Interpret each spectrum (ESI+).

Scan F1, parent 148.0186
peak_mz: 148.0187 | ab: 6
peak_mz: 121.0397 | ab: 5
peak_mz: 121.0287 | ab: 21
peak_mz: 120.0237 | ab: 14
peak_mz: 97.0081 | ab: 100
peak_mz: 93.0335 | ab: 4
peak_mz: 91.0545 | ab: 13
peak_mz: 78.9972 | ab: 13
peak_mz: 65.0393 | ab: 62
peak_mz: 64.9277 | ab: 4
Mass differences fit CO to 120.0237. Retention 21.1 min.

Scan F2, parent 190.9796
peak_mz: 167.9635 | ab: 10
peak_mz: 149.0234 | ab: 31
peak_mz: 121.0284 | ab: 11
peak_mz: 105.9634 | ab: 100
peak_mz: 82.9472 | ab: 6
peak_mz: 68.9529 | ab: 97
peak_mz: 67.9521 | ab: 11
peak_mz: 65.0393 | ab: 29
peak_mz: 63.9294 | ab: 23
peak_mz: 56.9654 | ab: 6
Unassigned. Retention 21.2 min.

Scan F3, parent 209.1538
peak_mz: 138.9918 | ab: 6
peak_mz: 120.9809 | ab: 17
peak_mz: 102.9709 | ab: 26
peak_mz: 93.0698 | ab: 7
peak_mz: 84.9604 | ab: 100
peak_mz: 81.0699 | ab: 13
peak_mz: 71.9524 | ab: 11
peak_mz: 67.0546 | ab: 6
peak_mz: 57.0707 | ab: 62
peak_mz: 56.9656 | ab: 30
Ion formula C13H21O2+; adduct and structure open. Another ion of the same compound would help confirm this. Much of the strong signal is not assigned to this ion. Retention 21.1 min.

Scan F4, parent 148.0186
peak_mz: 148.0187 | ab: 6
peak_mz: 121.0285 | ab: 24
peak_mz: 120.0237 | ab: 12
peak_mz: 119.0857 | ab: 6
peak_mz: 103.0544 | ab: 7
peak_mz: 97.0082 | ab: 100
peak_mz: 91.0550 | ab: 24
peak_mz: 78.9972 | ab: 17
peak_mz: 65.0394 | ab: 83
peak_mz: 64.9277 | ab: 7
Mass differences fit CO to 120.0237. Retention 21.3 min.

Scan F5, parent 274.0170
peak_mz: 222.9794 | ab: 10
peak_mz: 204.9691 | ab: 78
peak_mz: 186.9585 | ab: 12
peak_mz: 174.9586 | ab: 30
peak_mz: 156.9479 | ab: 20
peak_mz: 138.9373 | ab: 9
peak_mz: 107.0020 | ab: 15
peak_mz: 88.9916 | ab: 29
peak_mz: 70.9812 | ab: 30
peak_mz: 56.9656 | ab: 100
Reads as inorganic or metal-containing ion. (p = 0.80). Retention 21.2 min.

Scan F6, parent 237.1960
peak_mz: 237.1965 | ab: 32 | label: C14H25N2O+ precursor
peak_mz: 178.1591 | ab: 23 | label: C12H20N+ (loss of C2H5NO)
peak_mz: 134.0394 | ab: 12
peak_mz: 120.0239 | ab: 22
peak_mz: 119.0859 | ab: 12 | label: C9H11+ (loss of C5H14N2O)
peak_mz: 97.0083 | ab: 22
peak_mz: 91.0544 | ab: 13 | label: C7H7+ (loss of C7H18N2O)
peak_mz: 81.0700 | ab: 12 | label: C6H9+ (loss of C8H16N2O)
peak_mz: 79.0545 | ab: 14 | label: C6H7+ (loss of C8H18N2O)
peak_mz: 70.0659 | ab: 100 | label: C4H8N+ (loss of C10H17NO)
Tentative composition C14H25N2O+. (p = 0.54). Retention 21.1 min.

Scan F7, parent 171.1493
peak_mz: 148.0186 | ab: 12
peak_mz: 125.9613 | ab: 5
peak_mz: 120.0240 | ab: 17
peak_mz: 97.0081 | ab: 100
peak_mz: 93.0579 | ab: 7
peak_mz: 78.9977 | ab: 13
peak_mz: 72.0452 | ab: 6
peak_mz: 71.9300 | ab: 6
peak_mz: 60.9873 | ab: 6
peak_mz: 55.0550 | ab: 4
Tentative composition C9H19N2O+. This spectrum alone may not be enough to confirm it. Much of the strong signal is not assigned to this ion. Retention 21.2 min.

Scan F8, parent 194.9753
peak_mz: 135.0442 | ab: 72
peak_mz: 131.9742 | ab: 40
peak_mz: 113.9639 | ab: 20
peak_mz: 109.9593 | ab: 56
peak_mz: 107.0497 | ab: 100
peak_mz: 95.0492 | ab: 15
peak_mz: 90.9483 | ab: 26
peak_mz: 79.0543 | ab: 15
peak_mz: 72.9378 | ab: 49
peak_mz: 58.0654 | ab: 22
No annotation. Retention 21.3 min.

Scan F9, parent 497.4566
peak_mz: 111.0442 | ab: 5 | label: C6H7O2+
peak_mz: 101.0599 | ab: 22 | label: C5H9O2+
peak_mz: 85.1016 | ab: 5 | label: C6H13+
peak_mz: 83.0495 | ab: 18 | label: C5H7O+
peak_mz: 71.0893 | ab: 7
peak_mz: 71.0864 | ab: 33 | label: C5H11+
peak_mz: 59.0496 | ab: 6 | label: C3H7O+
peak_mz: 57.0707 | ab: 100 | label: C4H9+
peak_mz: 55.0551 | ab: 45 | label: C4H7+
peak_mz: 53.0026 | ab: 19 | label: C3HO+
Tentative composition C31H61O4+. Class: Fatty Acyls. (p = 0.81). Retention 21.1 min.

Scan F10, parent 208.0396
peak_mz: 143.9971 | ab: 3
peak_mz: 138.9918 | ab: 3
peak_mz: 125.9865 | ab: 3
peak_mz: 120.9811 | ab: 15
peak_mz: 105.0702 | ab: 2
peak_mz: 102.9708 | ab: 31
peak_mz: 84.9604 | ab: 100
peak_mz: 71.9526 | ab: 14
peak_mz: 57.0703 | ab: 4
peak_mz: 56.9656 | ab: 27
Reads as inorganic or metal-containing ion. (p = 0.80). Retention 21.1 min.

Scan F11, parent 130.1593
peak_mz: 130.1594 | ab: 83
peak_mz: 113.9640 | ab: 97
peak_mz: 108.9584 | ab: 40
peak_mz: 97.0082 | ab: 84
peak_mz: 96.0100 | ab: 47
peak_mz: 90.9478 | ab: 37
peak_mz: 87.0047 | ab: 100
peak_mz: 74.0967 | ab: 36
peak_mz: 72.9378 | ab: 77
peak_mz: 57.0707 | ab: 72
Tentative composition C8H20N+. This spectrum alone may not be enough to confirm it. Much of the strong signal is not assigned to this ion. Retention 21.3 min.

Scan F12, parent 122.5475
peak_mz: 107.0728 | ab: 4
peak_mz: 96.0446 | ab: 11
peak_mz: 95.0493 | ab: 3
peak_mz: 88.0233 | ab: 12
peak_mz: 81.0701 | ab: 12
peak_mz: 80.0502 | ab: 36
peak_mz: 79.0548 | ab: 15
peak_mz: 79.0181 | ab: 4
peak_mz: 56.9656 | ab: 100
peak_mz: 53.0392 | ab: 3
No annotation. Retention 21.3 min.

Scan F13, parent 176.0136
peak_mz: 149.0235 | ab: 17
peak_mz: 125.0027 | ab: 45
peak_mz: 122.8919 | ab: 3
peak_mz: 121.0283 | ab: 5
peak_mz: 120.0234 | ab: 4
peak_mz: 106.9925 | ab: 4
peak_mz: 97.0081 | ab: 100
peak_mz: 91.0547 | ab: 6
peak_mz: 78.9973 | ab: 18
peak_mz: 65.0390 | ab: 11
Unassigned. Retention 21.4 min.

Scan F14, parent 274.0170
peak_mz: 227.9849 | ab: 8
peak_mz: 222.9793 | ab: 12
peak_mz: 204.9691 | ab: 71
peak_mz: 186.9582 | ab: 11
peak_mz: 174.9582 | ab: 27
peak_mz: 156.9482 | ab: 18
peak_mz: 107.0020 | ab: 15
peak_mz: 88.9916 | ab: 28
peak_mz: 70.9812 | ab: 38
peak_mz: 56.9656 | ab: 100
Reads as inorganic or metal-containing ion. (p = 0.80). Retention 21.4 min.

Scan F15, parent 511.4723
peak_mz: 396.4757 | ab: 5
peak_mz: 129.0551 | ab: 9 | label: C6H9O3+
peak_mz: 111.0440 | ab: 6 | label: C6H7O2+
peak_mz: 101.0599 | ab: 29 | label: C5H9O2+
peak_mz: 85.1017 | ab: 18 | label: C6H13+
peak_mz: 83.0494 | ab: 20 | label: C5H7O+
peak_mz: 71.0863 | ab: 57 | label: C5H11+
peak_mz: 57.0707 | ab: 100 | label: C4H9+
peak_mz: 55.0550 | ab: 46 | label: C4H7+
peak_mz: 53.0027 | ab: 18 | label: C3HO+
Tentative composition C32H63O4+. Class: Fatty Acyls. (p = 0.75). Retention 21.3 min.

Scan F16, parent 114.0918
peak_mz: 114.0917 | ab: 100 | label: C6H12NO+ precursor
peak_mz: 96.0809 | ab: 12 | label: C6H10N+ (loss of H2O)
peak_mz: 91.0581 | ab: 15
peak_mz: 80.0350 | ab: 24
peak_mz: 79.0548 | ab: 21 | label: C6H7+ (loss of H2O + NH3)
peak_mz: 73.0651 | ab: 11 | label: C4H9O+ (loss of C2H3N)
peak_mz: 72.0810 | ab: 10 | label: C4H10N+ (loss of C2H2O)
peak_mz: 71.0298 | ab: 50
peak_mz: 69.0706 | ab: 41 | label: C5H9+ (loss of CH3NO)
peak_mz: 55.0551 | ab: 39 | label: C4H7+ (loss of C2H5NO)
Ion formula C6H12NO+; adduct and structure open. (p = 0.99). Retention 21.4 min.

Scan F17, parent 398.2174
peak_mz: 174.1127 | ab: 70 | label: C8H16NO3+
peak_mz: 172.0970 | ab: 16 | label: C8H14NO3+
peak_mz: 138.0914 | ab: 15 | label: C8H12NO+
peak_mz: 113.0840 | ab: 48
peak_mz: 96.0809 | ab: 14 | label: C6H10N+
peak_mz: 94.0657 | ab: 24 | label: C6H8N+
peak_mz: 83.0494 | ab: 10 | label: C5H7O+
peak_mz: 82.0658 | ab: 100 | label: C5H8N+
peak_mz: 80.0502 | ab: 17 | label: C5H6N+
peak_mz: 55.0547 | ab: 16 | label: C4H7+
C20H32NO7+; most likely C20H31NO7 as [M+H]+. No structure assigned. (p = 0.86). Retention 21.1 min.
Possible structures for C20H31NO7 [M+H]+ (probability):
- Echimidine, CC=C(C)C(=O)OC1CCN2CC=C(COC(=O)C(O)(C(C)O)C(C)(C)O)C12: 26%
- Echihumiline, CC(C)=CC(=O)OC1CCN2CC=C(COC(=O)C(O)(C(C)O)C(C)(C)O)C12: 10%
- CC1OC1(C)C(=O)OC1CCN2CC=C(COC(=O)C(O)(C(C)C)C(C)O)C12: 5%
- CC=C(C)C(=O)OC(C)C(O)(C(=O)OCC1=CCN2CCC(O)C12)C(C)(C)O (in silico): 3%
- not listed: 56%

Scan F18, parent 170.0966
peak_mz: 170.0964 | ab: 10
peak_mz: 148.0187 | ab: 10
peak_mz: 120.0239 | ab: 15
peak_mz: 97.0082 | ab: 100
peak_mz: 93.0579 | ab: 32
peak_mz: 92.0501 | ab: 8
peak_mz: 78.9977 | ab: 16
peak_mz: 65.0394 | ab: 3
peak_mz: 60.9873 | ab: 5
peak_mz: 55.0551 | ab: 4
Ion formula C12H12N+; adduct and structure open. Retention 21.2 min.

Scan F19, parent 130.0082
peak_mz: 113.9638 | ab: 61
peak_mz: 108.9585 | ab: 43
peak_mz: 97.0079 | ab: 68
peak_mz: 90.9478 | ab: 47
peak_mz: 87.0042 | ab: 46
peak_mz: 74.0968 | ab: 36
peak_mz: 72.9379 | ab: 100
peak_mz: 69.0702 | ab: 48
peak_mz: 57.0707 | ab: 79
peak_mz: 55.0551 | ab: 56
Unassigned. Retention 21.3 min.

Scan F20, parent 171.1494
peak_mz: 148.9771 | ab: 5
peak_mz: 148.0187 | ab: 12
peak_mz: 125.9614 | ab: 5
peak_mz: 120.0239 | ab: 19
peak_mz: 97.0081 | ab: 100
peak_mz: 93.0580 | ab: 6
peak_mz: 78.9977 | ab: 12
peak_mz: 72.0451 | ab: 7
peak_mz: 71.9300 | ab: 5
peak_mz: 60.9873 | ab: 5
Tentative composition C9H19N2O+. This spectrum alone may not be enough to confirm it. Much of the strong signal is not assigned to this ion. Retention 21.4 min.

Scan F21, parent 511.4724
peak_mz: 129.0542 | ab: 4
peak_mz: 111.0442 | ab: 6 | label: C6H7O2+
peak_mz: 101.0598 | ab: 21 | label: C5H9O2+
peak_mz: 85.1017 | ab: 25 | label: C6H13+
peak_mz: 83.0493 | ab: 19 | label: C5H7O+
peak_mz: 71.0863 | ab: 43 | label: C5H11+
peak_mz: 59.0497 | ab: 4
peak_mz: 57.0707 | ab: 100 | label: C4H9+
peak_mz: 55.0551 | ab: 36 | label: C4H7+
peak_mz: 53.0026 | ab: 15 | label: C3HO+
Tentative composition C32H63O4+. Class: Fatty Acyls. (p = 0.75). Retention 21.2 min.

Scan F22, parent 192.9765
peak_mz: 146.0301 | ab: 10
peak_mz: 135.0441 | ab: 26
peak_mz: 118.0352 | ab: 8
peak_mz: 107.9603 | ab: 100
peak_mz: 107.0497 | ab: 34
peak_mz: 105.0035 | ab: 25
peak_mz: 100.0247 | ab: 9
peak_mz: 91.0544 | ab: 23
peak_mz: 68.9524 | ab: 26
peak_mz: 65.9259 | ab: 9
Unassigned. Retention 21.3 min.

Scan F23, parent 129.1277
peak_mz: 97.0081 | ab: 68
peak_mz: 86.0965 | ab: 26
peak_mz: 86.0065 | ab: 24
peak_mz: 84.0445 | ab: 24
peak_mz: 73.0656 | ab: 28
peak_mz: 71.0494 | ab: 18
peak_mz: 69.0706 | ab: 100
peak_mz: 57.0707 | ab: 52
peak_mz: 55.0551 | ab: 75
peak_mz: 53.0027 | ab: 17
Mass differences fit C4H8 to 73.0656. Small ions: 86.0965 C5H12N+, 71.0494 C4H7O+. Retention 21.1 min.

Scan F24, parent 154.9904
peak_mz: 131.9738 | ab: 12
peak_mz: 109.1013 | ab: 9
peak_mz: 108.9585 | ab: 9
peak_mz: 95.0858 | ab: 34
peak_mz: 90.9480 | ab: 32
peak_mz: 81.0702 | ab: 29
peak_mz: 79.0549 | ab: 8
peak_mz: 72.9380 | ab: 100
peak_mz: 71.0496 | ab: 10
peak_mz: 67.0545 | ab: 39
Reads as inorganic or metal-containing ion. (p = 0.80). Retention 21.2 min.

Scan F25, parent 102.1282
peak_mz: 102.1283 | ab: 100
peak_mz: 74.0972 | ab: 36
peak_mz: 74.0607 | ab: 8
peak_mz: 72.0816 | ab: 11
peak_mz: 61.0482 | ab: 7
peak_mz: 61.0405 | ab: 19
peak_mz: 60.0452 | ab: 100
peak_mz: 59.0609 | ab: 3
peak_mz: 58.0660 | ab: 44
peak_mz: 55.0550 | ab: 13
Ion formula C6H16N+; adduct and structure open. Retention 21.1 min.

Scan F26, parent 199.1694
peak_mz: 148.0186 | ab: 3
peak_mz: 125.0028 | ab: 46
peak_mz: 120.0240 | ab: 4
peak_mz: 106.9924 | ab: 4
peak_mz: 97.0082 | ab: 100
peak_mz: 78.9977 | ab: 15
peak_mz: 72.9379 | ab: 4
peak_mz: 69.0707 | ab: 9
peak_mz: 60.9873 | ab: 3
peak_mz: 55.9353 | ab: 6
Tentative composition C12H23O2+. Another ion of the same compound would help confirm this. Much of the strong signal is not assigned to this ion. Retention 21.2 min.

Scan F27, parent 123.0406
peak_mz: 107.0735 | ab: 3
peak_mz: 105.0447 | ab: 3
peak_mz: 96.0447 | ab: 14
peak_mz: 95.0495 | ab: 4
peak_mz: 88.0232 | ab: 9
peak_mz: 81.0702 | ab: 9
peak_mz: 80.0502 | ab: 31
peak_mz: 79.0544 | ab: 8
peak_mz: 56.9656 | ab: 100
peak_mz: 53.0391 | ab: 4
Unassigned. Retention 21.4 min.

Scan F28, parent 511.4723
peak_mz: 399.9763 | ab: 5
peak_mz: 129.0545 | ab: 16 | label: C6H9O3+
peak_mz: 111.0445 | ab: 6 | label: C6H7O2+
peak_mz: 101.0598 | ab: 25 | label: C5H9O2+
peak_mz: 85.1014 | ab: 22 | label: C6H13+
peak_mz: 83.0494 | ab: 20 | label: C5H7O+
peak_mz: 71.0864 | ab: 40 | label: C5H11+
peak_mz: 57.0707 | ab: 100 | label: C4H9+
peak_mz: 55.0547 | ab: 38 | label: C4H7+
peak_mz: 53.0027 | ab: 17 | label: C3HO+
Tentative composition C32H63O4+. Class: Fatty Acyls. (p = 0.75). Retention 21.1 min.

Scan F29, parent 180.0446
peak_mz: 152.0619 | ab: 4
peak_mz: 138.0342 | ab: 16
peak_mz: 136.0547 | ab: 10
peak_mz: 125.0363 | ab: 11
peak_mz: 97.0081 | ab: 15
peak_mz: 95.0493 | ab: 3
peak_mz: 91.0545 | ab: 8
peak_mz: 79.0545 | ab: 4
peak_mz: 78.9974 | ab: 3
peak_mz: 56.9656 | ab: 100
Mass differences fit C2H2O to 138.0342, CO2 to 136.0547. Retention 21.4 min.

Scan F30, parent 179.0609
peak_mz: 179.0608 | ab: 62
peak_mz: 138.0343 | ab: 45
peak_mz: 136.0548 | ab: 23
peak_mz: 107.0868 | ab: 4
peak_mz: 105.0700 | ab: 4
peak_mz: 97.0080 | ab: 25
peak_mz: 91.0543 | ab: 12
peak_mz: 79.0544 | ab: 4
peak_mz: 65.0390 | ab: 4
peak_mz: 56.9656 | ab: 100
Mass differences fit HNCO to 136.0548. Small ions: 91.0543 C7H7+. Retention 21.4 min.

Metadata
Instrument: Thermo-Fisher Q-Orbitrap MS/MS
Preparation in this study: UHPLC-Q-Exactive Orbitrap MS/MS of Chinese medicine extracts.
Study: B metadata-massive datasets upload-2021-11-1
Repository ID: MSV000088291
